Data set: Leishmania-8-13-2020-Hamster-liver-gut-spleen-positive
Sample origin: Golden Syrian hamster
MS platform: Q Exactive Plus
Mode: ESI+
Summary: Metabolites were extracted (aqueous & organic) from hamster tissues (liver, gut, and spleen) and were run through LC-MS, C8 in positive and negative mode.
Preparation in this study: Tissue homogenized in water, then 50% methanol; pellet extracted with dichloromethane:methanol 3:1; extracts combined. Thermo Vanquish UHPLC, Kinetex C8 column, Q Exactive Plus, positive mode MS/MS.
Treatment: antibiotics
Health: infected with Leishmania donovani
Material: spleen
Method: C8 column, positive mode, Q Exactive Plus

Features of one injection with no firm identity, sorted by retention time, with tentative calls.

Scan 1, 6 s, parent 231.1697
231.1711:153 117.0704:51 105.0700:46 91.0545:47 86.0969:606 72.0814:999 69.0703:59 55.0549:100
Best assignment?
Likely formula C11H22N2O3 ([M+H]+, ion C11H23N2O3+). Confidence 0.94.
Structure candidates for C11H22N2O3 [M+H]+, most likely first: Valylleucine, CC(C)CC(NC(=O)C(N)C(C)C)C(=O)O, p=0.13; ValylIsoleucine, CCC(C)C(NC(=O)C(N)C(C)C)C(=O)O, p=0.09; none of these, p=0.78
Peak assignments: 231.1711: C11H23N2O3+ (precursor); 117.0704: C9H9+ loss of C2H14N2O3; 105.0700: C8H9+ loss of C3H14N2O3; 91.0545: C7H7+ loss of C4H16N2O3; 86.0969: C5H12N+ loss of C6H11NO3; 72.0814: C4H10N+ loss of C7H13NO3; 69.0703: C5H9+ loss of C6H14N2O3; 55.0549: C4H7+ loss of C7H16N2O3

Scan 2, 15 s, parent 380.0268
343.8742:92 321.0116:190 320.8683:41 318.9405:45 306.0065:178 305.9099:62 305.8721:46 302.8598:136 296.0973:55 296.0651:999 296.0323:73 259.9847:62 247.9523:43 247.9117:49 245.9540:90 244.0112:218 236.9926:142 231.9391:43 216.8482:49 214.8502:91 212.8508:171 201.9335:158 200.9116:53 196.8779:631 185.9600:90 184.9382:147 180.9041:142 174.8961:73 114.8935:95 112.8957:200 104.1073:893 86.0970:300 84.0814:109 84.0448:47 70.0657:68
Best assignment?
Reads as inorganic or metal-containing ion. Confidence 0.80.

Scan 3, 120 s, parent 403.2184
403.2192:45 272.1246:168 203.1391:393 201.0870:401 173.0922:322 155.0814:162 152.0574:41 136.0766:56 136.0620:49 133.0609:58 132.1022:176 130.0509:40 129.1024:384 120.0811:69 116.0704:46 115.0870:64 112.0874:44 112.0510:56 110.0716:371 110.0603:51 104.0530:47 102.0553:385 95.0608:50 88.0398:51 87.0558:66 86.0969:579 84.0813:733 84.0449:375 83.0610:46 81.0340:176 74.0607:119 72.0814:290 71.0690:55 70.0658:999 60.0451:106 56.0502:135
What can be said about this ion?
Likely formula C17H30N4O7 ([M+H]+, ion C17H31N4O7+). Confidence 0.89.
Peak assignments: 403.2192: C17H31N4O7+ (precursor); 272.1246: C11H18N3O5+ loss of C6H13NO2; 203.1391: C9H19N2O3+; 201.0870: C8H13N2O4+; 173.0922: C7H13N2O3+; 155.0814: C7H11N2O2+; 136.0766: C8H10NO+; 133.0609: C4H9N2O3+; 132.1022: C6H14NO2+; 130.0509: C5H8NO3+; 129.1024: C6H13N2O+; 120.0811: C8H10N+; 116.0704: C5H10NO2+; 115.0870: C5H11N2O+; 112.0874: C5H10N3+; 112.0510: C4H6N3O+; 110.0716: C5H8N3+; 110.0603: C6H8NO+; 102.0553: C4H8NO2+; 95.0608: C5H7N2+; 88.0398: C3H6NO2+; 87.0558: C3H7N2O+; 86.0969: C5H12N+; 84.0813: C5H10N+; 84.0449: C4H6NO+; 83.0610: C4H7N2+; 81.0340: C5H5O+; 74.0607: C3H8NO+; 72.0814: C4H10N+; 70.0658: C4H8N+; 60.0451: C2H6NO+; 56.0502: C3H6N+
